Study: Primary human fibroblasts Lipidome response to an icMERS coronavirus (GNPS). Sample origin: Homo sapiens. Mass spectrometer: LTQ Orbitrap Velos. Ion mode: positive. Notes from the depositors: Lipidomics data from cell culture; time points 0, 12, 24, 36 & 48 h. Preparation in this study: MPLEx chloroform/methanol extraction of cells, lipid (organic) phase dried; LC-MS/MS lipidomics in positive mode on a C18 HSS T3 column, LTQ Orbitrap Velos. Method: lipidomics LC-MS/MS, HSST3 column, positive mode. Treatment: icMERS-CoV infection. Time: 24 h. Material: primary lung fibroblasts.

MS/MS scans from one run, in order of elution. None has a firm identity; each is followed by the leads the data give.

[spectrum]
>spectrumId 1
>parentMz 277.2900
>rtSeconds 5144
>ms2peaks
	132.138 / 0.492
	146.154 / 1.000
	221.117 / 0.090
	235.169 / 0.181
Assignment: Formula: undetermined. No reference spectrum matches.

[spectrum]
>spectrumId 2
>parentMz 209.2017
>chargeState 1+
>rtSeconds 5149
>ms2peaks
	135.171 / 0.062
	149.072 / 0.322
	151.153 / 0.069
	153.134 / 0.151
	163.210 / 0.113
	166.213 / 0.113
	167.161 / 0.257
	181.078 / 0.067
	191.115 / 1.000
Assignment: Ion formula C13H25N2+; adduct and structure open. A better scan would help confirm this. Some main peaks are unassigned, so the spectrum may be mixed.

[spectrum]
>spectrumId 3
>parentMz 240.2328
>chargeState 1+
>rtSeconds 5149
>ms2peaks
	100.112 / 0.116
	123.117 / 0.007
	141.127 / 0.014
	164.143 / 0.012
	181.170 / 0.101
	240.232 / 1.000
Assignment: Tentative composition C15H30NO+.
Peak assignments: 100.112: C6H14N+; 123.117: C9H15+; 141.127: C9H17O+ loss of C6H13N; 240.232: C15H30NO+ (precursor)

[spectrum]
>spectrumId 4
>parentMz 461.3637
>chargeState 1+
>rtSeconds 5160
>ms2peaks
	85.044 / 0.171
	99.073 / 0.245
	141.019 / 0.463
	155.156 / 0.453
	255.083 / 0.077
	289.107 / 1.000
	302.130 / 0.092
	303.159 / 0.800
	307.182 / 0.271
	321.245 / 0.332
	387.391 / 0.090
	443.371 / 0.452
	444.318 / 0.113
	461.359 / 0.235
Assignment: Tentative composition C29H49O4+. A better scan would help confirm this. Some main peaks are unassigned, so the spectrum may be mixed.

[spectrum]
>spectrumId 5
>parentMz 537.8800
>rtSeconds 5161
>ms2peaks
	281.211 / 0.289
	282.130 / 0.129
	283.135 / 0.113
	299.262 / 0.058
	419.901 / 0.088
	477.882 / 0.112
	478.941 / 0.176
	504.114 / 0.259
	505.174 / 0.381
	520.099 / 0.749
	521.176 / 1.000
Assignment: Likely inorganic or metal-containing ion. A better scan would help confirm this.

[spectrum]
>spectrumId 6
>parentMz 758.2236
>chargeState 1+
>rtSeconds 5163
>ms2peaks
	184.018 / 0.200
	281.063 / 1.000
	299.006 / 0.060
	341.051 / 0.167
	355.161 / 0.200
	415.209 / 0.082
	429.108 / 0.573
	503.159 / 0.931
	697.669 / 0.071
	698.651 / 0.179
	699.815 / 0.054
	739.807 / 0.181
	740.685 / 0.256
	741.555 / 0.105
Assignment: Likely siloxane background ion. A better scan would help confirm this.

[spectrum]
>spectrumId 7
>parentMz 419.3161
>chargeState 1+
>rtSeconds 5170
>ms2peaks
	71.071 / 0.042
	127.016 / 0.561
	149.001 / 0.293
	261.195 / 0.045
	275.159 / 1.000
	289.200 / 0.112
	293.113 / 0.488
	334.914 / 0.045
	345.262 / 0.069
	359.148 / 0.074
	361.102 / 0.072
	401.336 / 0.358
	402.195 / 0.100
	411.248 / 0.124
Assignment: Tentative composition C26H43O4+. Some main peaks are unassigned, so the spectrum may be mixed.

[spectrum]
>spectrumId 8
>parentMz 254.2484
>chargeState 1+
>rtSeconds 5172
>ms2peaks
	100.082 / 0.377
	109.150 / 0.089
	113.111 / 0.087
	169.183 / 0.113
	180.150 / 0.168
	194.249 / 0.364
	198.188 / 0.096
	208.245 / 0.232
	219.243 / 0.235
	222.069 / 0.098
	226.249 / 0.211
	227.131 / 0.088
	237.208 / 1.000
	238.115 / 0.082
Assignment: Tentative composition C16H32NO+.

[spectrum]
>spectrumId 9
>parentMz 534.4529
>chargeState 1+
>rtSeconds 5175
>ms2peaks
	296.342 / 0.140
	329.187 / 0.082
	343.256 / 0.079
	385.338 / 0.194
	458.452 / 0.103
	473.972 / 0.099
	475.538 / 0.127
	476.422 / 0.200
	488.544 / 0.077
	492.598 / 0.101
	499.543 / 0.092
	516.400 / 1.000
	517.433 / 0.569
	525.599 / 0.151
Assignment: Tentative composition C33H60NO4+. A better scan would help confirm this.

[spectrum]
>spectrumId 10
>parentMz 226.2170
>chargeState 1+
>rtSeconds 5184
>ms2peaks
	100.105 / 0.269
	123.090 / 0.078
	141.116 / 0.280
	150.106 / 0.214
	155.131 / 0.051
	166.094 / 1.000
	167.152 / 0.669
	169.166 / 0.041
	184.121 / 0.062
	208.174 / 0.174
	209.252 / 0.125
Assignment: Tentative composition C14H28NO+. This ion alone may not settle the call. Some main peaks are unassigned, so the spectrum may be mixed.

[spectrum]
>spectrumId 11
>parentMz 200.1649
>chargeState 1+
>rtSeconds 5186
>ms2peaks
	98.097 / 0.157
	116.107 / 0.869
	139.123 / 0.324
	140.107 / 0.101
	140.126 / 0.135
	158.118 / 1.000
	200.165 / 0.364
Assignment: Ion C11H22NO2+, likely [M+H]+ of C11H21NO2; structure open.
Peak assignments: 98.097: C6H12N+; 116.107: C6H14NO+ loss of C5H8O; 140.107: C8H14NO+ loss of C3H8O; 158.118: C8H16NO2+ loss of C3H6; 200.165: C11H22NO2+ (precursor)

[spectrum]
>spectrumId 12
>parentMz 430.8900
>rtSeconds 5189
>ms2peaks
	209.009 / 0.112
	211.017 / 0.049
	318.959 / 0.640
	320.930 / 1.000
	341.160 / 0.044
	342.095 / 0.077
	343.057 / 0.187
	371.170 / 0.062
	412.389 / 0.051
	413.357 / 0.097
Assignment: Likely inorganic or metal-containing ion. A better scan would help confirm this.

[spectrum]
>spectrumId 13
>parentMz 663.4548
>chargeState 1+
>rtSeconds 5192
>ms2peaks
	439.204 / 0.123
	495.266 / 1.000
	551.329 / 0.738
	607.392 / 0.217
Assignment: Likely Tris(2,4-di-tert-butylphenyl)phosphate, CC(C)(C)c1ccc(OP(=O)(Oc2ccc(C(C)(C)C)cc2C(C)(C)C)Oc2ccc(C(C)(C)C)cc2C(C)(C)C)c(C(C)(C)C)c1 or a close isomer (C42H63O4P, [M+H]+). Class: Organic phosphoric acids and derivatives.
Peak assignments: 439.204: C26H32O4P+; 495.266: C30H40O4P+; 551.329: C34H48O4P+; 607.392: C38H56O4P+ loss of C4H8
Possible structures for C42H63O4P [M+H]+ (probability): Tris(2,4-di-tert-butylphenyl)phosphate, CC(C)(C)c1ccc(OP(=O)(Oc2ccc(C(C)(C)C)cc2C(C)(C)C)Oc2ccc(C(C)(C)C)cc2C(C)(C)C)c(C(C)(C)C)c1, p=0.49; tris(3,5-ditert-butylphenyl) phosphate, CC(C)(C)c1cc(OP(=O)(Oc2cc(C(C)(C)C)cc(C(C)(C)C)c2)Oc2cc(C(C)(C)C)cc(C(C)(C)C)c2)cc(C(C)(C)C)c1, p=0.04; none of these, p=0.47

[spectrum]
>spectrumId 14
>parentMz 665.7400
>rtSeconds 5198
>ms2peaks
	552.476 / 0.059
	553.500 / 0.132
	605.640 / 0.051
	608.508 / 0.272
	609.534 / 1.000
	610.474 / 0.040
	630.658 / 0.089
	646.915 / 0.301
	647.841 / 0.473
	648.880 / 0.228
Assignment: Likely inorganic or metal-containing ion. A better scan would help confirm this.

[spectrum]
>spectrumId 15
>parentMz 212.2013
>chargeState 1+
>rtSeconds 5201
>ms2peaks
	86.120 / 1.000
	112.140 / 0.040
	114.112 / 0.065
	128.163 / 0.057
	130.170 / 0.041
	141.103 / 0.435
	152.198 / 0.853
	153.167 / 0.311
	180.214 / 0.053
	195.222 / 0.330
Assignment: Tentative composition C13H26NO+. A better scan would help confirm this. Some main peaks are unassigned, so the spectrum may be mixed.

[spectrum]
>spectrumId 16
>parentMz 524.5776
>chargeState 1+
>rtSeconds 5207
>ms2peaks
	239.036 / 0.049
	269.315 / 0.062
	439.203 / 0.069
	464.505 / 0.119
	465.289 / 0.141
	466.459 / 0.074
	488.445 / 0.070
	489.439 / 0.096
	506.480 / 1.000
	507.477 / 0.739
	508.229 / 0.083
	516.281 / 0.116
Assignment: Tentative composition C35H74NO+. A better scan would help confirm this.

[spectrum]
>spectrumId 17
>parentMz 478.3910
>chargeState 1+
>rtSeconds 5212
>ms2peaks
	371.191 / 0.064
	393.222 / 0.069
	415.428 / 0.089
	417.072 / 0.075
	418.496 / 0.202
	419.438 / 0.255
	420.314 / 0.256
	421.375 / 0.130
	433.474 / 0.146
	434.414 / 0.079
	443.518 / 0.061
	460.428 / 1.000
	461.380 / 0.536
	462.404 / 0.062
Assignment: Tentative composition C29H52NO4+. A better scan would help confirm this. Some main peaks are unassigned, so the spectrum may be mixed.

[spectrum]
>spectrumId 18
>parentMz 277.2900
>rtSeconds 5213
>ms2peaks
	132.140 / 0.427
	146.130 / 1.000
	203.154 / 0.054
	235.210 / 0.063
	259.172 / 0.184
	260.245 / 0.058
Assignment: Formula: undetermined. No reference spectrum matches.

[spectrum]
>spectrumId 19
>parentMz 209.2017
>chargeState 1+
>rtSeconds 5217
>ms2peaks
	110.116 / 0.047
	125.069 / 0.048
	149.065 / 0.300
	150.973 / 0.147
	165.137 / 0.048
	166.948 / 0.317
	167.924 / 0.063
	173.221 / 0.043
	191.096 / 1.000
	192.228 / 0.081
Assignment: Ion formula C13H25N2+; adduct and structure open. A better scan would help confirm this. Some main peaks are unassigned, so the spectrum may be mixed.

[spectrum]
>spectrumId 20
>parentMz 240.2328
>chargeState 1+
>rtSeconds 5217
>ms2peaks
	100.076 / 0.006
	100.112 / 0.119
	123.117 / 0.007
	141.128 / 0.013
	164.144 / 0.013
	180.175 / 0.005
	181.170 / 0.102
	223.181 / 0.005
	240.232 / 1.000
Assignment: Tentative composition C15H30NO+.
Peak assignments: 100.076: C5H10NO+; 100.112: C6H14N+; 123.117: C9H15+; 141.128: C9H17O+ loss of C6H13N; 180.175: C12H22N+ loss of C3H8O; 240.232: C15H30NO+ (precursor)

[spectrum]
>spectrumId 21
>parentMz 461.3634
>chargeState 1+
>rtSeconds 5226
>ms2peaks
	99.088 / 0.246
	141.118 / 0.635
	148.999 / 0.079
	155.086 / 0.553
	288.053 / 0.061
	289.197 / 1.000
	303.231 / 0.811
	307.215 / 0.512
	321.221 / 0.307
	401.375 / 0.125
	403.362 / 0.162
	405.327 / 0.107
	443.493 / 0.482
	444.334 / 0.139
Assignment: Ion formula C29H49O4+; adduct and structure open. A better scan would help confirm this. Some main peaks are unassigned, so the spectrum may be mixed.

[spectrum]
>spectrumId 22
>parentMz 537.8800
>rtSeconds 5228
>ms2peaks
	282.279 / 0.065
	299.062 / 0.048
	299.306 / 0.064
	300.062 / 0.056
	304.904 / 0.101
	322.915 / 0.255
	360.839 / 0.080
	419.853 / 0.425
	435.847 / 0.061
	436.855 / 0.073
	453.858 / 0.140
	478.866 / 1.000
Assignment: Likely inorganic or metal-containing ion.

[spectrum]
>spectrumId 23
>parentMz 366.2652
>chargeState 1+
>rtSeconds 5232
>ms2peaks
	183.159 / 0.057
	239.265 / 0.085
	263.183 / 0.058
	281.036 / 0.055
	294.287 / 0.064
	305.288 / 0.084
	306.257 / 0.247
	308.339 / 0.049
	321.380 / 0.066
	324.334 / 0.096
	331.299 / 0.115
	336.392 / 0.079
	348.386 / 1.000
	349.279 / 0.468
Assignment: Tentative composition C21H36NO4+. A better scan would help confirm this. Some main peaks are unassigned, so the spectrum may be mixed.

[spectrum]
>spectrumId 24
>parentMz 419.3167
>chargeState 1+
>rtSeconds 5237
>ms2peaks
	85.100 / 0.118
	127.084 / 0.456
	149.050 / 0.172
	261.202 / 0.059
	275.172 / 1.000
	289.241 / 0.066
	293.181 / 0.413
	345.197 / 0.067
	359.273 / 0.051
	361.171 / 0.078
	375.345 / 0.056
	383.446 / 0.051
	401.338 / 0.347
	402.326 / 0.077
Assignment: Tentative composition C26H43O4+. A better scan would help confirm this. Some main peaks are unassigned, so the spectrum may be mixed.

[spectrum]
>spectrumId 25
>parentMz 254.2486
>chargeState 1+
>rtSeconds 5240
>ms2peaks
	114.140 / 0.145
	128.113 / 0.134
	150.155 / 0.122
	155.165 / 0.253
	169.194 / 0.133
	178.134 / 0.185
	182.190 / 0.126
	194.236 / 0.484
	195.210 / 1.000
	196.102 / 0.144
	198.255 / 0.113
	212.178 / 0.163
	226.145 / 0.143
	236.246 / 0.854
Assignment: Tentative composition C16H32NO+. Some main peaks are unassigned, so the spectrum may be mixed.

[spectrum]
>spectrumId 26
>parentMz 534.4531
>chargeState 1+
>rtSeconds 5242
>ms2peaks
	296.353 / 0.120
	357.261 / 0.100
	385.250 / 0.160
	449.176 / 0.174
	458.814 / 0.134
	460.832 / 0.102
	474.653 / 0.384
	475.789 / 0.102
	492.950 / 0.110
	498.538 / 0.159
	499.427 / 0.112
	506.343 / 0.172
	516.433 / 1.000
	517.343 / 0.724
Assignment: Tentative composition C33H60NO4+.

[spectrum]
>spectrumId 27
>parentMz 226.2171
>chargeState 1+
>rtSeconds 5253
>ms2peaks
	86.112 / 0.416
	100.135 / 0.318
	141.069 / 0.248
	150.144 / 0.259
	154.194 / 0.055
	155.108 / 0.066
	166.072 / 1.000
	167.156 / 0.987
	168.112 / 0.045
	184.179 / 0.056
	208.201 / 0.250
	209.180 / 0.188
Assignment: Tentative composition C14H28NO+. This ion alone may not settle the call. Some main peaks are unassigned, so the spectrum may be mixed.

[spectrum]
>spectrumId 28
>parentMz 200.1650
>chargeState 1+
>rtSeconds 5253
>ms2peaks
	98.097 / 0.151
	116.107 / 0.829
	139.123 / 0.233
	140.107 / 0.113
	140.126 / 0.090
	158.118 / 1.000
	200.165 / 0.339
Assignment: Ion C11H22NO2+, likely [M+H]+ of C11H21NO2; structure open.
Peak assignments: 98.097: C6H12N+; 116.107: C6H14NO+ loss of C5H8O; 140.107: C8H14NO+ loss of C3H8O; 158.118: C8H16NO2+ loss of C3H6; 200.165: C11H22NO2+ (precursor)

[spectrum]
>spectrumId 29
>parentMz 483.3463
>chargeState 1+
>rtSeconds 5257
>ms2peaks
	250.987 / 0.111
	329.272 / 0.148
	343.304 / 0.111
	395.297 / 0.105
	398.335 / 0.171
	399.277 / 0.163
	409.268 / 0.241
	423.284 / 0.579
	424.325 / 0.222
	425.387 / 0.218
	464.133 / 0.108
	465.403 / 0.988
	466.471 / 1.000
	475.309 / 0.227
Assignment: Tentative composition C29H48NaO4+. This ion alone may not settle the call.
